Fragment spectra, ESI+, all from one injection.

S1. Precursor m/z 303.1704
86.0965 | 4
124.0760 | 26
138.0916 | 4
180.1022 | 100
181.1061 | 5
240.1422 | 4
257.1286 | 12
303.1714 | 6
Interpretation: Best ion formula, uncertain: C17H23N2O3+. It comes off at 3.5 min.
Annotated peaks: 124.0760: C7H10NO+; 138.0916: C8H12NO+; 180.1022: C10H14NO2+; 257.1286: C15H17N2O2+ (loss of C2H6O); 303.1714: precursor

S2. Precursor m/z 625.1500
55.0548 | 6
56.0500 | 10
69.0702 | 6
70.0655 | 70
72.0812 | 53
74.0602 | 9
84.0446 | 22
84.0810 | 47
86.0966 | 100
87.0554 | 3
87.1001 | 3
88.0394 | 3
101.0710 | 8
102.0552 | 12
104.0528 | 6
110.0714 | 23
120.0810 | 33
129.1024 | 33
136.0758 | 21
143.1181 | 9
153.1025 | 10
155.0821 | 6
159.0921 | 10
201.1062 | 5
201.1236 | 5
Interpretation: By mass alone: 159.0921 C10H11N2+, 155.0821 C7H11N2O2+, 153.1025 C8H13N2O+, 143.1181 C7H15N2O+, 136.0758 C8H10NO+, 129.1024 C6H13N2O+, 120.0810 C8H10N+, 110.0714 C5H8N3+, 102.0552 C4H8NO2+, 101.0710 C4H9N2O+, 86.0966 C5H12N+, 84.0810 C5H10N+, 84.0446 C4H6NO+, 74.0602 C3H8NO+, 72.0812 C4H10N+, 70.0655 C4H8N+, 69.0702 C5H9+, 56.0500 C3H6N+, 55.0548 C4H7+. Commonly read as 136.0758 (tyrosine immonium), 120.0810 (phenylalanine immonium), 110.0714 (histidine immonium), though other structures fit. It comes off at 3.6 min.

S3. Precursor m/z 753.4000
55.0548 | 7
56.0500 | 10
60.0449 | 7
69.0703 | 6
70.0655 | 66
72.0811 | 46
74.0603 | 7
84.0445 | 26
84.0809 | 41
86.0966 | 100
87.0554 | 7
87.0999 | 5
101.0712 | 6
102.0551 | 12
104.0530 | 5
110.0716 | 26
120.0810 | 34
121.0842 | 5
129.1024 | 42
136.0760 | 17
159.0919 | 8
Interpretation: By mass alone: 159.0919 C10H11N2+, 136.0760 C8H10NO+, 129.1024 C6H13N2O+, 120.0810 C8H10N+, 110.0716 C5H8N3+, 102.0551 C4H8NO2+, 101.0712 C4H9N2O+, 87.0554 C3H7N2O+, 86.0966 C5H12N+, 84.0809 C5H10N+, 84.0445 C4H6NO+, 74.0603 C3H8NO+, 72.0811 C4H10N+, 70.0655 C4H8N+, 69.0703 C5H9+, 60.0449 C2H6NO+, 56.0500 C3H6N+, 55.0548 C4H7+. Commonly read as 136.0760 (tyrosine immonium), 120.0810 (phenylalanine immonium), 110.0716 (histidine immonium), though other structures fit. It comes off at 4.0 min.

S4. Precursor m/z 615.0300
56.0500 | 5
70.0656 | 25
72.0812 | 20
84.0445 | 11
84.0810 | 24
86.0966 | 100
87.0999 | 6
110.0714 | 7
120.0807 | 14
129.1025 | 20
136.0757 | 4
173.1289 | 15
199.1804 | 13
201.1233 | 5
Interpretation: By mass alone: 173.1289 C8H17N2O2+, 129.1025 C6H13N2O+, 120.0807 C8H10N+, 110.0714 C5H8N3+, 86.0966 C5H12N+, 84.0810 C5H10N+, 84.0445 C4H6NO+, 72.0812 C4H10N+, 70.0656 C4H8N+, 56.0500 C3H6N+. Commonly read as 86.0966 (leucine or isoleucine immonium), 84.0810 (lysine or pipecolate immonium), 70.0656 (proline immonium), though other structures fit. It comes off at 4.1 min.

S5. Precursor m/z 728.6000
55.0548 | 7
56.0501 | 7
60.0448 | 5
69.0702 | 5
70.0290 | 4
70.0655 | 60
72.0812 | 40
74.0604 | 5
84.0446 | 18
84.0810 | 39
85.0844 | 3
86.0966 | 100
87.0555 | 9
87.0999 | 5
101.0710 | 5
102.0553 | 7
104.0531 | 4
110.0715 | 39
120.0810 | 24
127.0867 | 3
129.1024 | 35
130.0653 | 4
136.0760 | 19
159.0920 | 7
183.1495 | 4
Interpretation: By mass alone: 159.0920 C10H11N2+, 136.0760 C8H10NO+, 129.1024 C6H13N2O+, 120.0810 C8H10N+, 110.0715 C5H8N3+, 102.0553 C4H8NO2+, 101.0710 C4H9N2O+, 87.0555 C3H7N2O+, 86.0966 C5H12N+, 84.0810 C5H10N+, 84.0446 C4H6NO+, 72.0812 C4H10N+, 70.0655 C4H8N+, 60.0448 C2H6NO+, 56.0501 C3H6N+, 55.0548 C4H7+. Commonly read as 136.0760 (tyrosine immonium), 120.0810 (phenylalanine immonium), 110.0715 (histidine immonium), though other structures fit. It comes off at 4.2 min.

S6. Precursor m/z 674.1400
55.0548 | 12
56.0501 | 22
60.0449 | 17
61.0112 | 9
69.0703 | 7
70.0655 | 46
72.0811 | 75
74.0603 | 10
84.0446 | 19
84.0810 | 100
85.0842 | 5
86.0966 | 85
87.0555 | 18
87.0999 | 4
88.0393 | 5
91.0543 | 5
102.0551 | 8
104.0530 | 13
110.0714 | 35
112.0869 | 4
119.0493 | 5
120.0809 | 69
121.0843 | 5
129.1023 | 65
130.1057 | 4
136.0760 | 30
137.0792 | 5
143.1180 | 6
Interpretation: By mass alone: 143.1180 C7H15N2O+, 136.0760 C8H10NO+, 129.1023 C6H13N2O+, 120.0809 C8H10N+, 110.0714 C5H8N3+, 102.0551 C4H8NO2+, 87.0555 C3H7N2O+, 86.0966 C5H12N+, 84.0810 C5H10N+, 84.0446 C4H6NO+, 74.0603 C3H8NO+, 72.0811 C4H10N+, 70.0655 C4H8N+, 69.0703 C5H9+, 60.0449 C2H6NO+, 56.0501 C3H6N+, 55.0548 C4H7+. Commonly read as 136.0760 (tyrosine immonium), 120.0809 (phenylalanine immonium), 110.0714 (histidine immonium), though other structures fit. It comes off at 4.3 min.

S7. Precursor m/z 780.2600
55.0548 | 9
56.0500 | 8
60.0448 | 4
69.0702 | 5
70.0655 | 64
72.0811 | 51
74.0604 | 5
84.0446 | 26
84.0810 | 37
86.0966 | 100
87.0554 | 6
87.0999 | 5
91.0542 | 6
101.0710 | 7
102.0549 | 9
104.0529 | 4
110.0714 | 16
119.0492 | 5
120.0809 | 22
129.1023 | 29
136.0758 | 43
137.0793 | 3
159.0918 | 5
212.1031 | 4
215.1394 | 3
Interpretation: By mass alone: 159.0918 C10H11N2+, 136.0758 C8H10NO+, 129.1023 C6H13N2O+, 120.0809 C8H10N+, 110.0714 C5H8N3+, 102.0549 C4H8NO2+, 101.0710 C4H9N2O+, 91.0542 C7H7+, 87.0554 C3H7N2O+, 86.0966 C5H12N+, 84.0810 C5H10N+, 84.0446 C4H6NO+, 74.0604 C3H8NO+, 72.0811 C4H10N+, 70.0655 C4H8N+, 56.0500 C3H6N+, 55.0548 C4H7+. Commonly read as 136.0758 (tyrosine immonium), 120.0809 (phenylalanine immonium), 110.0714 (histidine immonium), though other structures fit. It comes off at 4.6 min.

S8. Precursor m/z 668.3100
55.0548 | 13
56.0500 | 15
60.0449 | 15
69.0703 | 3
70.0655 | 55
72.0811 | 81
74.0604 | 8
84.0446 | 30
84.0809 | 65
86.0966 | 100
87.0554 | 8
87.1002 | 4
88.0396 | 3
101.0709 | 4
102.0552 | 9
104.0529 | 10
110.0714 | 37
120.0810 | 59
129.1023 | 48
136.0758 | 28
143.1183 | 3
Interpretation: By mass alone: 136.0758 C8H10NO+, 129.1023 C6H13N2O+, 120.0810 C8H10N+, 110.0714 C5H8N3+, 102.0552 C4H8NO2+, 87.0554 C3H7N2O+, 86.0966 C5H12N+, 84.0809 C5H10N+, 84.0446 C4H6NO+, 74.0604 C3H8NO+, 72.0811 C4H10N+, 70.0655 C4H8N+, 60.0449 C2H6NO+, 56.0500 C3H6N+, 55.0548 C4H7+. Commonly read as 136.0758 (tyrosine immonium), 120.0810 (phenylalanine immonium), 110.0714 (histidine immonium), though other structures fit. It comes off at 4.6 min.

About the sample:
Species: Mus musculus
MS platform: Q Exactive
Run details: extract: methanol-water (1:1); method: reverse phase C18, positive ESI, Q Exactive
Dataset: ABX 3D Mouse Plates 1-16
